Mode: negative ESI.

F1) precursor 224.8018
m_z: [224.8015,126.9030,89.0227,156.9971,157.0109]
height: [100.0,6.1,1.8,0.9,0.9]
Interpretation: Likely inorganic or metal-containing ion. A better scan would help confirm this. tR 4.1 min. CE 25.

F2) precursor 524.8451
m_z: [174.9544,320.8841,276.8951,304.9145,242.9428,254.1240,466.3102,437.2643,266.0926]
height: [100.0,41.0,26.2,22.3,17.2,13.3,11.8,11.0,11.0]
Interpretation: Likely inorganic or metal-containing ion. tR 4.1 min. CE 25.

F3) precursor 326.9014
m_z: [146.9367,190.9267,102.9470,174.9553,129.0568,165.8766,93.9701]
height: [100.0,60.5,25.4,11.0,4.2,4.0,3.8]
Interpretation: Likely inorganic or metal-containing ion. tR 4.1 min. CE 25.

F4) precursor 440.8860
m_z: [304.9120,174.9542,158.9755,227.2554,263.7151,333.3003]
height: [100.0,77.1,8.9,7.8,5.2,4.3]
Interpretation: Likely inorganic or metal-containing ion. A better scan would help confirm this. tR 4.1 min. CE 25.

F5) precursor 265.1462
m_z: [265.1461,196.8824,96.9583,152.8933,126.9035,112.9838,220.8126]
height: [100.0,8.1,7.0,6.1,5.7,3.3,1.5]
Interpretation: Likely inorganic or metal-containing ion. tR 4.1 min. CE 25.

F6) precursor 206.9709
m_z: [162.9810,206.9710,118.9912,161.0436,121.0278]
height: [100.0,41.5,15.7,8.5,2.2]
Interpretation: Likely inorganic or metal-containing ion. A better scan would help confirm this. tR 4.1 min. CE 25.

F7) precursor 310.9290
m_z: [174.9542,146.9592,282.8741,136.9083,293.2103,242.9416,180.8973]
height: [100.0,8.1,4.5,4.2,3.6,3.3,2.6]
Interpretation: Likely inorganic or metal-containing ion. tR 4.1 min. CE 25.

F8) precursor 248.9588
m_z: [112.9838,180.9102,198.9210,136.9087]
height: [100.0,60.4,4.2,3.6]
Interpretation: Likely inorganic or metal-containing ion. The spectrum may be mixed. tR 4.1 min. CE 25.

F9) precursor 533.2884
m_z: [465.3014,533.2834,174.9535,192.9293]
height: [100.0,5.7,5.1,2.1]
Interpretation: Likely formula C27H46O4S ([M-H+HCOONa]-, ion C28H46NaO6S-). Likely class: Steroids and steroid derivatives. This ion alone may not settle the call. tR 4.1 min. CE 25.

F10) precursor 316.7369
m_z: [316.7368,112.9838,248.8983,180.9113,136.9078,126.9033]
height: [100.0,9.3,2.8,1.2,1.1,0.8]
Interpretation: Likely inorganic or metal-containing ion. tR 4.1 min. CE 25.

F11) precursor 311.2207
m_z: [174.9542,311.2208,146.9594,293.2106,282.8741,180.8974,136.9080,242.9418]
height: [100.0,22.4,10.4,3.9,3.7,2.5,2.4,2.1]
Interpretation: Ion formula probably C18H31O4-. The call may need more than this one scan. Much of the strong signal is not assigned to this ion. The spectrum may be mixed. tR 4.1 min. CE 25.

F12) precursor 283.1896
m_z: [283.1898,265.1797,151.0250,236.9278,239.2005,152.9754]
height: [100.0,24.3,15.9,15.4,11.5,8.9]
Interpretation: Tentatively the lipid FA 16:2;O2 (C16H28O4, [M-H]-). tR 4.1 min. CE 25.

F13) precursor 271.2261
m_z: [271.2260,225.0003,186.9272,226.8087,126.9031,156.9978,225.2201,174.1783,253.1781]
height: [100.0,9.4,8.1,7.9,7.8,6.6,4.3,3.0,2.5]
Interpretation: Ion formula probably C16H31O3-. tR 4.1 min. CE 25.

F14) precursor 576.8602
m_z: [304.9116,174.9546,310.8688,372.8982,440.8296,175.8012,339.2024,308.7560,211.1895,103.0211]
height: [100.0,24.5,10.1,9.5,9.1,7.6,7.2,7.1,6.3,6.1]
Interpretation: Likely inorganic or metal-containing ion. tR 4.1 min. CE 25.

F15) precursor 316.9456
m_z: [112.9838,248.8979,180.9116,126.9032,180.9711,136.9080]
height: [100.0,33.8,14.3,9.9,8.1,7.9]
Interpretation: Likely inorganic or metal-containing ion. The spectrum may be mixed. tR 4.1 min. CE 25.

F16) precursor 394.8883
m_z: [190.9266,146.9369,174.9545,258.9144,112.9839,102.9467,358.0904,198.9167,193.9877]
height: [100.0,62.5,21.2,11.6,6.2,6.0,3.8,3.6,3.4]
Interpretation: Likely inorganic or metal-containing ion. tR 4.1 min. CE 25.

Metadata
Species: Mus musculus
Instrument: Thermo Q Exactive Plus Orbitrap
Treatment: high-fat diet
Time: 16 weeks
Method: negative mode, reversed phase C18
Genotype: LBP overexpression knock-in (LBP KI/KI)
Material: liver
Run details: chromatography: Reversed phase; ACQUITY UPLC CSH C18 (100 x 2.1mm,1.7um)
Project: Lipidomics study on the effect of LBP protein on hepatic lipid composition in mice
